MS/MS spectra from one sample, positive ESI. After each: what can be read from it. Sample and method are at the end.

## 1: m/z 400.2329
strong (>30%): 147.1170 [C11H15+] 165.1275 [C11H17O+] 193.1228 [C12H17O2+] 322.2011 [C18H28NO4+ loss of C2H6O3]
medium (5-30%): 74.0239 [C2H4NO2+] 86.0965 [C5H12N+] 91.0542 [C7H7+] 105.0700 [C8H9+] 119.0858 [C9H11+] 121.1013 [C9H13+] 130.0866 [C6H12NO2+] 148.0970 [C6H14NO3+] 148.1203 194.1260
Call: C20H34NO7+; most likely C20H33NO7 as [M+H]+. No structure assigned. Confidence 0.74. Elutes at 165 s.

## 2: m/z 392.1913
strong (>30%): 149.0235 [C8H5O3+]
medium (5-30%): 57.0704 [C4H9+] 70.0655 71.0858 [C5H11+] 86.0967 97.0285 [C5H5O2+] 116.0711 150.0267 162.0552 [C9H8NO2+] 167.0343 [C8H7O4+] 167.0705 [C9H11O3+] 243.1342
weak (<5%): 72.0812 197.1293
Call: Ion formula probably C17H30NO9+. This spectrum alone may not be enough to confirm it. Confidence 0.67. Elutes at 40 s.

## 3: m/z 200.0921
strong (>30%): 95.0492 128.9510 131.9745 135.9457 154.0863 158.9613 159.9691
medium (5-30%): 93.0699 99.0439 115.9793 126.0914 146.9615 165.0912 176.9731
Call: Precursor loses CH2O2 to 154.0863, C2H2O3 to 126.0914. Small ions: 154.0863 C8H12NO2+, 126.0914 C7H12NO+, 99.0439 C5H7O2+, 95.0492 C6H7O+, 93.0699 C7H9+. Elutes at 85 s.

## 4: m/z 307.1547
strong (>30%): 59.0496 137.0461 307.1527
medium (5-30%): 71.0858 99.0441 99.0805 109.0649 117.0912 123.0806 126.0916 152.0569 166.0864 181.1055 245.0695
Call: Small ions: 137.0461 C5H5N4O+, 126.0916 C7H12NO+, 123.0806 C8H11O+, 117.0912 C6H13O2+, 109.0649 C7H9O+, 99.0805 C6H11O+, 99.0441 C5H7O2+, 71.0858 C5H11+, 59.0496 C3H7O+. Elutes at 184 s.

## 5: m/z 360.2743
strong (>30%): 59.0496 [C3H7O+] 99.0441 [C5H7O2+] 204.0635
medium (5-30%): 95.0856 [C7H11+] 107.0857 [C8H11+] 109.0650 [C7H9O+] 121.1015 [C9H13+] 123.0806 [C8H11O+] 125.0964 [C8H13O+] 127.0757 [C7H11O2+] 143.1069 [C8H15O2+] 161.1325 [C12H17+ loss of C7H21NO5] 279.1956 [C17H27O3+ loss of C2H11NO2] 291.1953
Call: C19H38NO5+; most likely C19H34O5 as [M+NH4]+. No structure assigned. Confidence 0.77. Elutes at 188 s.

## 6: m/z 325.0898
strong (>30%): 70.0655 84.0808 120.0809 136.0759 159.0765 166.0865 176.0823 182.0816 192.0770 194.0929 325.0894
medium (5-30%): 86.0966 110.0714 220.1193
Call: Small ions: 166.0865 C9H12NO2+, 159.0765 C6H11N2O3+, 136.0759 C8H10NO+, 120.0809 C8H10N+, 110.0714 C5H8N3+, 86.0966 C5H12N+, 84.0808 C5H10N+, 70.0655 C4H8N+. Often a marker: 136.0759 (tyrosine immonium), 120.0809 (phenylalanine immonium), 110.0714 (histidine immonium); isomers are possible. Elutes at 31 s.

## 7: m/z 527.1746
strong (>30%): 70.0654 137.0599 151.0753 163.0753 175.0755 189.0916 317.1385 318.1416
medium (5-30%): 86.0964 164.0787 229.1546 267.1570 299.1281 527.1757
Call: Small ions: 137.0599 C8H9O2+, 86.0964 C5H12N+, 70.0654 C4H8N+. Often a marker: 86.0964 (leucine or isoleucine immonium), 70.0654 (proline immonium); isomers are possible. Elutes at 156 s.

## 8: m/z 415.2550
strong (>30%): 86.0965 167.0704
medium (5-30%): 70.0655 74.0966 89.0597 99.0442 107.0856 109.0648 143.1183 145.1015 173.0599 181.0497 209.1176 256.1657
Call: Ranked ion formulas (unconfirmed): C19H35N4O6+ (100% of fragment height). The first would be C19H34N4O6 as [M+H]+. Assuming C19H35N4O6+: fragment formulas: 256.1657 C12H22N3O3+, 209.1176 C12H17O3+, 181.0497 C9H9O4+, 173.0599 C11H9O2+, 167.0704 C9H11O3+, 145.1015 C11H13+, 143.1183 C7H15N2O+, 109.0648 C7H9O+, 107.0856 C8H11+, 99.0442 C5H7O2+, 89.0597 C4H9O2+, 86.0965 C5H12N+, 74.0966 C4H12N+, 70.0655 C4H8N+. Elutes at 187 s.

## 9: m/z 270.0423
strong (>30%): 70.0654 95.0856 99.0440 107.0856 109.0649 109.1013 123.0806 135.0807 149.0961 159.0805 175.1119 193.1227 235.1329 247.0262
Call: Small ions: 135.0807 C9H11O+, 123.0806 C8H11O+, 109.0649 C7H9O+, 107.0856 C8H11+, 99.0440 C5H7O2+, 95.0856 C7H11+, 70.0654 C4H8N+. Often a marker: 70.0654 (proline immonium); isomers are possible. Elutes at 162 s.

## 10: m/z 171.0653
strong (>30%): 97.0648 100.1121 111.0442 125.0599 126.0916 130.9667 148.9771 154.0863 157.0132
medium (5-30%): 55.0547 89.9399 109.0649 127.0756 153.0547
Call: C8H11O4+; most likely C8H10O4 as [M+H]+. No structure assigned. Elutes at 58 s.

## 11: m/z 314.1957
strong (>30%): 70.0654 74.0967 112.0871 149.0598 [C9H9O2+ loss of C7H19NO3] 245.0471
medium (5-30%): 95.0492 [C6H7O+] 95.0855 [C7H11+] 99.0441 [C5H7O2+] 109.0650 [C7H9O+] 123.0806 [C8H11O+ loss of C8H17NO4] 209.1173 [C12H17O3+ loss of C4H11NO2] 221.1172 [C13H17O3+ loss of C3H11NO2] 244.1543 [C12H22NO4+ loss of C4H6O] 263.1280
Call: Ion formula probably C16H28NO5+. This scan alone may not settle the call. Confidence 0.84. Elutes at 168 s.

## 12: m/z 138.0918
strong (>30%): 138.0917 [C8H12NO+ precursor]
medium (5-30%): 79.0544 [C6H7+ loss of C2H5NO] 93.0699 [C7H9+ loss of CH3NO] 95.0855 [C7H11+ loss of HNCO] 97.0649 [C6H9O+ loss of C2H3N] 111.0806 [C7H11O+ loss of HCN] 111.9685 121.0650 [C8H9O+ loss of NH3]
weak (<5%): 59.0496 [C3H7O+ loss of C5H5N] 69.0702 [C5H9+ loss of C3H3NO] 91.0542 [C7H7+ loss of CH5NO] 95.0491 [C6H7O+ loss of C2H5N] 121.0398 128.9510
Call: Ion formula probably C8H12NO+. This scan alone may not settle the call. Confidence 0.84. Elutes at 29 s.

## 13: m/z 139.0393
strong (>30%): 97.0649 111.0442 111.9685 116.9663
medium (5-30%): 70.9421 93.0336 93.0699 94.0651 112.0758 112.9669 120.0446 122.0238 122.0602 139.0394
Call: C7H7O3+; most likely C7H6O3 as [M+H]+. No structure assigned. Some main peaks are unassigned, so the spectrum may be mixed. Elutes at 81 s.

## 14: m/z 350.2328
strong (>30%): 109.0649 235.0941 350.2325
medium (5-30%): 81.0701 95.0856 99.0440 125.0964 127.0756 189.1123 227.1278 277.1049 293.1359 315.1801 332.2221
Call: The ion is C20H32NO4+. Elutes at 196 s.

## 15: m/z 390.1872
strong (>30%): 149.0235 [C8H5O3+]
medium (5-30%): 57.0704 [C4H9+] 71.0858 [C5H11+] 84.0445 [C4H6NO+] 86.0965 [C5H12N+] 102.0549 [C4H8NO2+] 132.1021 [C6H14NO2+] 167.0341 [C8H7O4+] 195.0770 [C9H11N2O3+ loss of C7H17NO5] 213.0873 [C9H13N2O4+ loss of C7H15NO4] 230.1384 [C11H20NO4+ loss of C5H8N2O4] 241.0816 [C10H13N2O5+ loss of C6H15NO3] 307.1653 355.1861
Call: Tentatively Glu-Glu-Ile, CCC(C)C(NC(=O)C(CCC(=O)O)NC(=O)C(N)CCC(=O)O)C(=O)O or a related isomer (C16H27N3O8, [M+H]+). Class: Polypeptides. Confidence 0.51. Elutes at 84 s.
Candidates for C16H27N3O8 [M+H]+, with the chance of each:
Glu-Glu-Leu, CC(C)CC(NC(=O)C(CCC(=O)O)NC(=O)C(N)CCC(=O)O)C(=O)O 0.30
Glu-Glu-Ile, CCC(C)C(NC(=O)C(CCC(=O)O)NC(=O)C(N)CCC(=O)O)C(=O)O 0.13
something else 0.57

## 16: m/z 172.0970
strong (>30%): 86.0965 [C5H12N+ loss of C3H2O3] 95.0491 [C6H7O+ loss of C2H7NO2] 95.0856 [C7H11+ loss of CH3NO3] 97.0649 [C6H9O+ loss of C2H5NO2] 99.0441 [C5H7O2+ loss of C3H7NO] 99.0805 [C6H11O+ loss of C2H3NO2] 100.1121 [C6H14N+ loss of C2O3] 109.0650 [C7H9O+ loss of CH5NO2] 111.0806 [C7H11O+ loss of CH3NO2] 126.0916 [C7H12NO+ loss of CH2O2] 130.9667 148.9772 155.1068 172.0969 [C8H14NO3+ precursor]
Call: The ion is C8H14NO3+. Confidence 0.99. Elutes at 34 s.

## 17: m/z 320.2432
strong (>30%): 111.0806 [C7H11O+] 257.1745 [C14H25O4+ loss of C2H9NO]
medium (5-30%): 116.0708 125.0963 [C8H13O+ loss of C8H21NO4] 136.0761 141.0913 [C8H13O2+ loss of C8H21NO3] 146.0603 150.0551 164.0705 181.1223 182.0814 221.1536 [C14H21O2+ loss of C2H13NO3] 239.1641 [C14H23O3+ loss of C2H11NO2] 276.1596
Call: C16H34NO5+; most likely C16H30O5 as [M+NH4]+. No structure assigned. Confidence 0.84. Elutes at 154 s.

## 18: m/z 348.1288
strong (>30%): 60.0448 86.0964 105.0659 125.0598 [C7H9O2+] 169.0494 [C8H9O4+ loss of C6H13NO5] 216.0979
medium (5-30%): 74.0602 85.0285 [C4H5O2+] 111.0441 [C6H7O2+] 116.0706 151.0388 [C8H7O3+ loss of C6H15NO6] 171.0765 186.1128 [C9H16NO3+ loss of C5H6O6] 268.8907
Call: Ion formula probably C14H22NO9+. Confidence 0.80. Elutes at 44 s.

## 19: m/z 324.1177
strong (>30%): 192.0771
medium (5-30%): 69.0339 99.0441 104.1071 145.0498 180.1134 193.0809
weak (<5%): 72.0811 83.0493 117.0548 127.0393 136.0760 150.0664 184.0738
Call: Small ions: 145.0498 C6H9O4+, 104.1071 C5H14NO+, 99.0441 C5H7O2+, 69.0339 C4H5O+. Elutes at 29 s.

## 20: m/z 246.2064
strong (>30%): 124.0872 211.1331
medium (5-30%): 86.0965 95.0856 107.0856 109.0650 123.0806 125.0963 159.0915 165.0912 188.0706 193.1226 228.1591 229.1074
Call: Ion formula probably C13H28NO3+. This spectrum alone may not be enough to confirm it. Elutes at 172 s.

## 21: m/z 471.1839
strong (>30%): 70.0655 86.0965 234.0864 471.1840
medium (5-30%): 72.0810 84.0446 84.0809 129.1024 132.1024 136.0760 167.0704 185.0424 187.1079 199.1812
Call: Ranked ion formulas (unconfirmed): C18H27N6O9+ (93% of fragment height). Small ions: 136.0760 C8H10NO+, 132.1024 C6H14NO2+, 129.1024 C6H13N2O+, 86.0965 C5H12N+, 84.0809 C5H10N+, 84.0446 C4H6NO+, 72.0810 C4H10N+, 70.0655 C4H8N+. Often a marker: 86.0965 (leucine or isoleucine immonium), 84.0809 (lysine or pipecolate immonium), 84.0446 (glutamate or glutamine fragment); isomers are possible. Elutes at 145 s.

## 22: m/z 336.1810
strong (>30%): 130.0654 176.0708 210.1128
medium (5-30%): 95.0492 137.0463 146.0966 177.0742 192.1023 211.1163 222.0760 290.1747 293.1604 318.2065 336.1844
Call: Ranked ion formulas (unconfirmed): C18H26NO5+ (75% of fragment height). Assuming C18H26NO5+: peaks explained: 290.1747 C17H24NO3+, 222.0760 C11H12NO4+, 210.1128 C11H16NO3+, 192.1023 C11H14NO2+, 176.0708 C10H10NO2+, 146.0966 C10H12N+, 130.0654 C9H8N+, 95.0492 C6H7O+. Precursor loses CH2O2 to 290.1747. Elutes at 190 s.

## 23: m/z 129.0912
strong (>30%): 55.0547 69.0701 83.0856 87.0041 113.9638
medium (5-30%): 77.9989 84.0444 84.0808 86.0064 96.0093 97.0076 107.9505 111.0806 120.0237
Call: Precursor loses CH2O2 to 83.0856, C2H4O2 to 69.0701. Small ions: 111.0806 C7H11O+, 84.0808 C5H10N+, 84.0444 C4H6NO+, 83.0856 C6H11+, 69.0701 C5H9+, 55.0547 C4H7+. Often a marker: 84.0808 (lysine or pipecolate immonium), 84.0444 (glutamate or glutamine fragment); isomers are possible. Elutes at 127 s.

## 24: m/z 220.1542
strong (>30%): 125.0599 [C7H9O2+ loss of C3H13NO2] 139.0757 [C8H11O2+ loss of C2H11NO2] 141.0550 167.0705 185.0812
medium (5-30%): 90.0549 97.0647 [C6H9O+ loss of C4H13NO3] 109.0649 [C7H9O+ loss of C3H13NO3] 111.0806 [C7H11O+ loss of C3H11NO3] 155.1068 [C9H15O2+ loss of CH7NO2] 157.0859 [C8H13O3+ loss of C2H9NO] 169.0497 176.0706 204.1384
Call: C10H22NO4+; most likely C10H18O4 as [M+NH4]+. No structure assigned. Confidence 0.90. Elutes at 53 s.

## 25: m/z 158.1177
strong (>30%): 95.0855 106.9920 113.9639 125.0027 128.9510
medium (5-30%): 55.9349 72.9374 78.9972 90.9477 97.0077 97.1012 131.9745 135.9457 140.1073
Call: C8H16NO2+; most likely C8H15NO2 as [M+H]+. No structure assigned. Some main peaks are unassigned, so the spectrum may be mixed. Elutes at 140 s.

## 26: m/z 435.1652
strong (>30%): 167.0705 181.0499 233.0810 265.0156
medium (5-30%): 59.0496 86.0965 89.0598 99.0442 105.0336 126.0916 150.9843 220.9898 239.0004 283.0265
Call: Small ions: 167.0705 C9H11O3+, 126.0916 C7H12NO+, 99.0442 C5H7O2+, 89.0598 C4H9O2+, 86.0965 C5H12N+, 59.0496 C3H7O+. Elutes at 191 s.

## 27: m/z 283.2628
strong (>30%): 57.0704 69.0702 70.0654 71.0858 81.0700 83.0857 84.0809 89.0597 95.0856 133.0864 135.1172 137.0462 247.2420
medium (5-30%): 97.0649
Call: Precursor loses 2 H2O to 247.2420. Small ions: 97.0649 C6H9O+, 95.0856 C7H11+, 89.0597 C4H9O2+, 83.0857 C6H11+, 81.0700 C6H9+, 71.0858 C5H11+, 70.0654 C4H8N+, 69.0702 C5H9+, 57.0704 C4H9+. Often a marker: 89.0597 (polyethylene glycol unit), 70.0654 (proline immonium); isomers are possible. Elutes at 34 s.

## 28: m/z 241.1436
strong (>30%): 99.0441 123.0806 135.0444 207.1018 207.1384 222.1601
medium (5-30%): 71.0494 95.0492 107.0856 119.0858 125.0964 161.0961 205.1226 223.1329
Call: Precursor loses H2O to 223.1329, 2 H2O to 205.1226. Small ions: 125.0964 C8H13O+, 123.0806 C8H11O+, 119.0858 C9H11+, 107.0856 C8H11+, 99.0441 C5H7O2+, 95.0492 C6H7O+, 71.0494 C4H7O+. Elutes at 154 s.

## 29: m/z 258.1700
strong (>30%): 86.0601 [C4H8NO+ loss of C9H16O3] 99.0441 [C5H7O2+ loss of C8H17NO2] 113.9640 207.1382 212.2012 217.9900 222.1489 [C13H20NO2+ loss of 2 H2O] 225.1486 236.0004 240.1595 [C13H22NO3+ loss of H2O] 258.1701 [C13H24NO4+ precursor]
medium (5-30%): 95.0856 [C7H11+ loss of C6H13NO4] 107.0857 [C8H11+ loss of C5H13NO4] 119.0859 [C9H11+ loss of C4H13NO4]
Call: Ion formula probably C13H24NO4+. Confidence 0.78. Elutes at 177 s.

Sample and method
Species: Homo sapiens
Mass spectrometer: Q Exactive
Study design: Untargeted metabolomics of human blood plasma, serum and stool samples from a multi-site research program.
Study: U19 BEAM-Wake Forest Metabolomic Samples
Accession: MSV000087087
